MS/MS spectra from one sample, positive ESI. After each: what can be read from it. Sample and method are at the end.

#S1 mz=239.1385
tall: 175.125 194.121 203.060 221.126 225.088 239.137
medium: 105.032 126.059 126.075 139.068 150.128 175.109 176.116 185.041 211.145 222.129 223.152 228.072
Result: The ion is C12H19N2O3+. A better scan would help confirm this. Some main peaks are unassigned, so the spectrum may be mixed. Eluted at 1.9 min.

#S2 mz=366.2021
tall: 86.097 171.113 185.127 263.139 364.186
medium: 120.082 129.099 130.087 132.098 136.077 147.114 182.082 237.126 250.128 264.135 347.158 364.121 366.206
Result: Ion formula probably C18H28N3O5+. Eluted at 1.9 min.
Peaks: 86.097 C5H12N+; 130.087 C6H12NO2+; 136.077 C8H10NO+; 147.114 C6H15N2O2+; 171.113 C8H15N2O2+; 182.082 C9H12NO3+; 185.127 C9H17N2O2+; 263.139 C14H19N2O3+; 264.135 C13H18N3O3+; 366.206 C18H28N3O5+ (precursor)
Chance of each structure for C18H27N3O5 [M+H]+: Leu-Ala-Tyr, CC(C)CC(N)C(=O)NC(C)C(=O)NC(Cc1ccc(O)cc1)C(=O)O: 0.15; Ile-Ala-Tyr, CCC(C)C(N)C(=O)NC(C)C(=O)NC(Cc1ccc(O)cc1)C(=O)O: 0.08; Ala-Tyr-Ile, CCC(C)C(NC(=O)C(Cc1ccc(O)cc1)NC(=O)C(C)N)C(=O)O: 0.06; Leu-Ser-Phe, CC(C)CC(N)C(=O)NC(CO)C(=O)NC(Cc1ccccc1)C(=O)O: 0.06; none of these: 0.65

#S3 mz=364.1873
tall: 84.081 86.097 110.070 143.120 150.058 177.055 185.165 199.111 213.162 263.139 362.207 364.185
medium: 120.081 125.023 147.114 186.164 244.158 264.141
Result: Ion formula probably C18H26N3O5+. This ion alone may not settle the call. Eluted at 1.9 min.
Peaks: 84.081 C5H10N+; 86.097 C5H12N+; 120.081 C8H10N+; 125.023 C6H5O3+; 147.114 C6H15N2O2+; 177.055 C10H9O3+; 185.165 C10H21N2O+; 199.111 C14H15O+; 213.162 C16H21+; 263.139 C14H19N2O3+; 364.185 C18H26N3O5+ (precursor)

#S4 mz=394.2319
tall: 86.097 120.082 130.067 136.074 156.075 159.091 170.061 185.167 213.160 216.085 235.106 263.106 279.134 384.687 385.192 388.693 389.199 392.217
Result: Fragments with one fitting formula: 120.082 C8H10N+, 86.097 C5H12N+. Possible markers: 120.082 (phenylalanine immonium), 86.097 (leucine or isoleucine immonium). Eluted at 1.9 min.

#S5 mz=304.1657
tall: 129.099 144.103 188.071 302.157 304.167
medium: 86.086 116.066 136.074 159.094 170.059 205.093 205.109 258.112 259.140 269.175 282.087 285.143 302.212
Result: [M+H]+ of C16H21N3O3; a weak lead is Val-trp, CC(C)C(N)C(=O)NC(Cc1c[nH]c2ccccc12)C(=O)O or something close to it. Eluted at 1.9 min.

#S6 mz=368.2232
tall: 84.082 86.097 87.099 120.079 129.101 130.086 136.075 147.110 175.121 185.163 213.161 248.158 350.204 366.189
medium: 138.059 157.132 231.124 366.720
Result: Fragments with one fitting formula: 86.097 C5H12N+, 84.082 C5H10N+. Possible markers: 86.097 (leucine or isoleucine immonium), 84.082 (lysine or pipecolate immonium). Eluted at 1.9 min.

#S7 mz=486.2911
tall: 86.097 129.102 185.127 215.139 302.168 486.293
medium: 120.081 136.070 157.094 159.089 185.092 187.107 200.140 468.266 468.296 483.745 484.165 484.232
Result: Fragments with one fitting formula: 120.081 C8H10N+, 86.097 C5H12N+. Possible markers: 86.097 (leucine or isoleucine immonium). Eluted at 1.9 min.

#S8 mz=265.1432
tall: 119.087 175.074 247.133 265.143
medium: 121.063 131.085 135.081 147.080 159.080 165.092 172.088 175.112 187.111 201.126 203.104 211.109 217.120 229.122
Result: Neutral losses: H2O to 247.133, 2 H2O to 229.122, CH2O2 + H2O to 201.126. Fragments with one fitting formula: 131.085 C10H11+. Eluted at 2.0 min.

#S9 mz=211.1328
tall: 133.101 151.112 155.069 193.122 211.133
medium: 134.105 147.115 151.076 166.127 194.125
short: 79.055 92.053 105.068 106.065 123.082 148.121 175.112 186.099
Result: Likely Jasmonic acid, CCC=CCC1C(=O)CCC1CC(=O)O (C12H18O3, [M+H]+). A better scan would help confirm this. Eluted at 2.0 min.
Peaks: 79.055 C6H7+; 123.082 C8H11O+ loss of C4H8O2; 133.101 C10H13+ loss of C2H6O3; 151.076 C9H11O2+ loss of C3H8O; 151.112 C10H15O+ (piece *C1CCC(=O)C1CC=CCC); 175.112 C12H15O+ loss of 2 H2O; 193.122 C12H17O2+ loss of H2O; 211.133 C12H19O3+ (precursor)
Chance of each structure for C12H18O3 [M+H]+: Jasmonic acid, CCC=CCC1C(=O)CCC1CC(=O)O: 0.74; none of these: 0.26

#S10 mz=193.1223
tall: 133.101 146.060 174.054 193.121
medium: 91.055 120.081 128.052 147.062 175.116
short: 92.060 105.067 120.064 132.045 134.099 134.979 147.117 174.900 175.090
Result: Ion formula probably C12H17O2+. A better scan would help confirm this. Some main peaks are unassigned, so the spectrum may be mixed. Eluted at 2.0 min.

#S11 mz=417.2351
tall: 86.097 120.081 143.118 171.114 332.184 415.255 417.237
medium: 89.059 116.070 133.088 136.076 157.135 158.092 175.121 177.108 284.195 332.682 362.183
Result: Fragments with one fitting formula: 157.135 C8H17N2O+, 120.081 C8H10N+, 116.070 C5H10NO2+, 89.059 C4H9O2+, 86.097 C5H12N+. Possible markers: 120.081 (phenylalanine immonium), 89.059 (polyethylene glycol unit), 86.097 (leucine or isoleucine immonium). Eluted at 2.1 min.

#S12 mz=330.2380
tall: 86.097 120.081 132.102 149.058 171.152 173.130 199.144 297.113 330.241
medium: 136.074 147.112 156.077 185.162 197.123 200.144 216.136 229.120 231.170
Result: Likely formula C16H31N3O4 ([M+H]+, ion C16H32N3O4+). A better scan would help confirm this. Eluted at 2.1 min.
Peaks: 86.097 C5H12N+; 120.081 C8H10N+; 132.102 C6H14NO2+; 147.112 C6H15N2O2+; 156.077 C6H10N3O2+; 173.130 C8H17N2O2+; 199.144 C10H19N2O2+; 229.120 C10H17N2O4+; 231.170 C11H23N2O3+ loss of C5H9NO; 330.241 C16H32N3O4+ (precursor)
Chance of each structure for C16H31N3O4 [M+H]+: Val-Val-Ile, CCC(C)C(NC(=O)C(NC(=O)C(N)C(C)C)C(C)C)C(=O)O: 0.15; Val-Val-Leu, CC(C)CC(NC(=O)C(NC(=O)C(N)C(C)C)C(C)C)C(=O)O: 0.11; none of these: 0.74

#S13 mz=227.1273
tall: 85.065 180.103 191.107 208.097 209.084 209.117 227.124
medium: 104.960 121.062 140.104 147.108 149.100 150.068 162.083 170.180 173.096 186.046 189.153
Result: Neutral losses: H2O to 209.117, 2 H2O to 191.107, 3 H2O to 173.096. Eluted at 2.1 min.

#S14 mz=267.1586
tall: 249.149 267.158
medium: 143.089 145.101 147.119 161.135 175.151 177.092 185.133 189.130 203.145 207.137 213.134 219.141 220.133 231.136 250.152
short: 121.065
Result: Neutral losses: H2O to 249.149, 2 H2O to 231.136, C2H4O2 to 207.137. Fragments with one fitting formula: 145.101 C11H13+. Eluted at 2.1 min.

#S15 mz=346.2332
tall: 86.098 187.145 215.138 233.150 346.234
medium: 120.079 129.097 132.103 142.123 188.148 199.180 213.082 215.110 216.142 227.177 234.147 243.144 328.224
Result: [M+H]+ of C16H31N3O5; a weak lead is Ile-Thr-Leu, CCC(C)C(N)C(=O)NC(C(=O)NC(CC(C)C)C(=O)O)C(C)O or something close to it. Likely class: Polypeptides. Eluted at 2.2 min.
Peaks: 86.098 C5H12N+; 132.103 C6H14NO2+; 142.123 C8H16NO+; 187.145 C9H19N2O2+; 199.180 C11H23N2O+; 215.138 C10H19N2O3+; 227.177 C12H23N2O2+; 233.150 C10H21N2O4+; 234.147 C14H20NO2+; 328.224 C16H30N3O4+ loss of H2O; 346.234 C16H32N3O5+ (precursor)

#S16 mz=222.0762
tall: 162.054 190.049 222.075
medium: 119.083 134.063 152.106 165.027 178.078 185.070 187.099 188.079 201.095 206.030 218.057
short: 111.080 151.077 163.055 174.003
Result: Likely formula C11H11NO4 ([M+H]+, ion C11H12NO4+). Eluted at 2.3 min.
Peaks: 151.077 C9H11O2+ loss of C2HNO2; 162.054 C9H8NO2+ loss of C2H4O2; 190.049 C10H8NO3+ loss of CH4O; 222.075 C11H12NO4+ (precursor)

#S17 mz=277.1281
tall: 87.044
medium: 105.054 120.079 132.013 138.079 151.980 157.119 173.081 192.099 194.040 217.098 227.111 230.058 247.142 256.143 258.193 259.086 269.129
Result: Fragments with one fitting formula: 105.054 C4H9O3+, 87.044 C4H7O2+. Candidate ion formulas, none certain: C12H21O7+ (score 0.37, explains 41%). Eluted at 2.3 min.

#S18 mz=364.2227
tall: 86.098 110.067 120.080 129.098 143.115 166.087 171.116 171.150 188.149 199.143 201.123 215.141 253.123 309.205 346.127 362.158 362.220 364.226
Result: Likely formula C19H29N3O4 ([M+H]+, ion C19H30N3O4+). Likely class: Polypeptides. A better scan would help confirm this. Eluted at 2.3 min.
Peaks: 86.098 C5H12N+; 120.080 C8H10N+; 166.087 C9H12NO2+; 171.116 C13H15+; 171.150 C9H19N2O+; 199.143 C10H19N2O2+; 201.123 C9H17N2O3+; 215.141 C10H19N2O3+; 253.123 C17H17O2+; 309.205 C18H29O4+ loss of CHN3; 364.226 C19H30N3O4+ (precursor)
Chance of each structure for C19H29N3O4 [M+H]+: Val-Val-Phe, CC(C)C(N)C(=O)NC(C(=O)NC(Cc1ccccc1)C(=O)O)C(C)C: 0.25; none of these: 0.75

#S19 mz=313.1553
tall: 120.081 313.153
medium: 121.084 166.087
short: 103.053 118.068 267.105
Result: Likely Phe-Phe, NC(Cc1ccccc1)C(=O)NC(Cc1ccccc1)C(=O)O or a close isomer (C18H20N2O3, [M+H]+). Eluted at 2.3 min.
Peaks: 120.081 C8H10N+; 166.087 C9H12NO2+; 313.153 C18H21N2O3+ (precursor)
Chance of each structure for C18H20N2O3 [M+H]+: Phe-Phe, NC(Cc1ccccc1)C(=O)NC(Cc1ccccc1)C(=O)O: 0.84; none of these: 0.16

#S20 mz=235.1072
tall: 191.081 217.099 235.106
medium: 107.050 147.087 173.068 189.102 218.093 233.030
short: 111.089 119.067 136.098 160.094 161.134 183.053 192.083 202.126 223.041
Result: Ion formula probably C12H15N2O3+. Eluted at 2.4 min.

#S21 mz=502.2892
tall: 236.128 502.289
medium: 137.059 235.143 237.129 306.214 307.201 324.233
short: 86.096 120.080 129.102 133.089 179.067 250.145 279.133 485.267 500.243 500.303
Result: Ion formula probably C27H40N3O6+. Eluted at 2.4 min.
Peaks: 86.096 C5H12N+; 120.080 C8H10N+; 129.102 C6H13N2O+; 137.059 C8H9O2+; 179.067 C5H11N2O5+; 235.143 C13H19N2O2+; 236.128 C13H18NO3+; 250.145 C14H20NO3+; 279.133 C14H19N2O4+; 307.201 C17H27N2O3+; 324.233 C22H30NO+; 485.267 C27H37N2O6+ loss of NH3; 502.289 C27H40N3O6+ (precursor)
Chance of each structure for C27H39N3O6 [M+H]+: COc1cc(CCC(=O)NCCCN(CCCCN)C(=O)CCc2ccc(O)c(OC)c2)ccc1O (in silico): 0.09; COc1cc(CCC(=O)NCCCCNCCCNC(=O)CCc2ccc(O)c(OC)c2)ccc1O (in silico): 0.04; none of these: 0.87

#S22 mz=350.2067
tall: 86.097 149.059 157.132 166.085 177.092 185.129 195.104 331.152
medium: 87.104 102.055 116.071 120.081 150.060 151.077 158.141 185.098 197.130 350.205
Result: Likely formula C18H27N3O4 ([M+H]+, ion C18H28N3O4+). Eluted at 2.4 min.
Peaks: 86.097 C5H12N+; 102.055 C4H8NO2+; 116.071 C5H10NO2+; 120.081 C8H10N+; 149.059 C9H9O2+; 157.132 C8H17N2O+; 166.085 C9H12NO2+; 177.092 C11H13O2+; 185.129 C9H17N2O2+; 197.130 C10H17N2O2+; 350.205 C18H28N3O4+ (precursor)

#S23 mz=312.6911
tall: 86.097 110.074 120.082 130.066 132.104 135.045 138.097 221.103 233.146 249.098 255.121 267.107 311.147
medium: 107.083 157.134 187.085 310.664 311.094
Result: Fragments with one fitting formula: 86.097 C5H12N+. Possible markers: 86.097 (leucine or isoleucine immonium). Eluted at 2.4 min.

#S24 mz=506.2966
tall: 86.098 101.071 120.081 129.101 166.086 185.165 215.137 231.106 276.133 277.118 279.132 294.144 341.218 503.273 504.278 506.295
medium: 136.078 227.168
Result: Fragments with one fitting formula: 120.081 C8H10N+, 101.071 C4H9N2O+. Possible markers: 120.081 (phenylalanine immonium). Eluted at 2.4 min.

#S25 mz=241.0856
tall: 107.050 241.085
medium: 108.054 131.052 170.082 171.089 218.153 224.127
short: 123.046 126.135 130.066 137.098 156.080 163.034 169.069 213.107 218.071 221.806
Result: Ion formula probably C15H13O3+. Possibly formed in the source. Eluted at 2.4 min.
Peaks: 107.050 C7H7O+; 241.085 C15H13O3+ (precursor)

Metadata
Species: Mus musculus
Instrument: Bruker impact HD (Q-TOF)
Preparation in this study: Untargeted LC-MS/MS on a Bruker impact HD Q-TOF of extracts from maternal and fetal tissues, serum, urine, feces and cecal content.
Time: embryonic day 17.5
Material: cecum
Dataset: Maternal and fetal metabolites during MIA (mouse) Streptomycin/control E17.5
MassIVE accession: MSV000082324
